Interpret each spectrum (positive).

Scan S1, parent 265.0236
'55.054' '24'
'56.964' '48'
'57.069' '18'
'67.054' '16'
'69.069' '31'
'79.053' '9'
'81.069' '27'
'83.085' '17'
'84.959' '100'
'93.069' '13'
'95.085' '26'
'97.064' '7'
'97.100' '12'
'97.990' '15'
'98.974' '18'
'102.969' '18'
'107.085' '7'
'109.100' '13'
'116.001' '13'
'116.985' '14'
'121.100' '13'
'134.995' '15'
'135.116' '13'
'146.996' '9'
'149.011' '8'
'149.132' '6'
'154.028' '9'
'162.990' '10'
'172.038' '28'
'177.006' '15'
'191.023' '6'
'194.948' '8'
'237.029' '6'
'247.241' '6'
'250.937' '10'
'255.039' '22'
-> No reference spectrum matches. No confident formula. Low-mass fragments fit 79.053 C6H7+, 57.069 C4H9+, 55.054 C4H7+. Eluted at 7.0 min.

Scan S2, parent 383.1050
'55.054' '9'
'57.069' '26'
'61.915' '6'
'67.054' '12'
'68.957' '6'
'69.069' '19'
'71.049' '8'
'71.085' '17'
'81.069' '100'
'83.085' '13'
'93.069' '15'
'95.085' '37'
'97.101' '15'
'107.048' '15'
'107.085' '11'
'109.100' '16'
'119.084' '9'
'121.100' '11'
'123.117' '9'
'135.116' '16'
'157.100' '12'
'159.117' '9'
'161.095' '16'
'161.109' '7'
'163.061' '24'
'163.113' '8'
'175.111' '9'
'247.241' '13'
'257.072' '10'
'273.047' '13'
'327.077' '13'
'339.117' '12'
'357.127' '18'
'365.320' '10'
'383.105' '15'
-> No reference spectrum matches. Candidate ion formulas, none certain: C14H20N2NaO9+, score 0.59; C20H19N2O4S+, score 0.30. Top candidate: [M+Na]+ of C14H20N2O9. Assuming C14H20N2NaO9+: fragments: 327.077 C11H16N2NaO8+, 257.072 C8H14N2NaO6+, 175.111 C12H15O+, 161.095 C11H13O+, 159.117 C12H15+, 157.100 C12H13+, 135.116 C10H15+, 123.117 C9H15+, 121.100 C9H13+, 119.084 C9H11+, 109.100 C8H13+, 107.085 C8H11+, 107.048 C7H7O+, 97.101 C7H13+, 95.085 C7H11+, 93.069 C7H9+, 83.085 C6H11+, 81.069 C6H9+, 71.085 C5H11+, 71.049 C4H7O+, 69.069 C5H9+, 67.054 C5H7+, 57.069 C4H9+, 55.054 C4H7+. Eluted at 7.0 min.

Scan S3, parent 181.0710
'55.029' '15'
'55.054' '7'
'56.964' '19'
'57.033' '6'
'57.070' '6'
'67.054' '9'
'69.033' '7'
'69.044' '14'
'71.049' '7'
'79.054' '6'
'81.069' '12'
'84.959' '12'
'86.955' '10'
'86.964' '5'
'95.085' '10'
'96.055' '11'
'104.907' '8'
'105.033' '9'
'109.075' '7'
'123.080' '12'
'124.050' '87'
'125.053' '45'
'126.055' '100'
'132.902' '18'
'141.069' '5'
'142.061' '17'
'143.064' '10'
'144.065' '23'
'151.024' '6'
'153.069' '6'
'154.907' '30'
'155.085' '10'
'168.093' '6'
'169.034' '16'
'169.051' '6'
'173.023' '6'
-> [M+H]+ of C7H8N4O2; best candidate, uncertain: Theophylline, Cn1c(=O)c2[nH]cnc2n(C)c1=O. Confidence 0.58. Eluted at 7.0 min.
Peak assignments: m/z 55.029 C2H3N2+; m/z 55.054 C4H7+; m/z 57.033 C3H5O+; m/z 57.070 C4H9+; m/z 67.054 C5H7+; m/z 69.033 C4H5O+; m/z 69.044 C3H5N2+; m/z 71.049 C4H7O+; m/z 96.055 C4H6N3+ (C3H3NO2 lost); m/z 109.075 C6H9N2+ (CN2O2 lost); m/z 124.050 C5H6N3O+ (C2H3NO lost); m/z 126.055 C6H8NO2+ (CHN3 lost); m/z 142.061 C5H8N3O2+ (C2HN lost); m/z 151.024 C5H3N4O2+ (C2H6 lost)
Candidates for C7H8N4O2 [M+H]+, with the chance of each: Theophylline, Cn1c(=O)c2[nH]cnc2n(C)c1=O (0.58); Paraxanthine, Cn1c(O)nc2ncn(C)c2c1=O (0.05); 1,9-dimethyl-3H-purine-2,6-dione, Cn1c(=O)[nH]c2c(ncn2C)c1=O (0.03); none of these (0.34)

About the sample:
Species: Homo sapiens
Instrument: Orbitrap Fusion Lumos
Study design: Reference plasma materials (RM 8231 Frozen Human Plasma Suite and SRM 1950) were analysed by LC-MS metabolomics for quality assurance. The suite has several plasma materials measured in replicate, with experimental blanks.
Extract: cold ethanol protein precipitation
Material: plasma (NIST SRM 1950)
Method: C18 HSS T3, positive mode
Study: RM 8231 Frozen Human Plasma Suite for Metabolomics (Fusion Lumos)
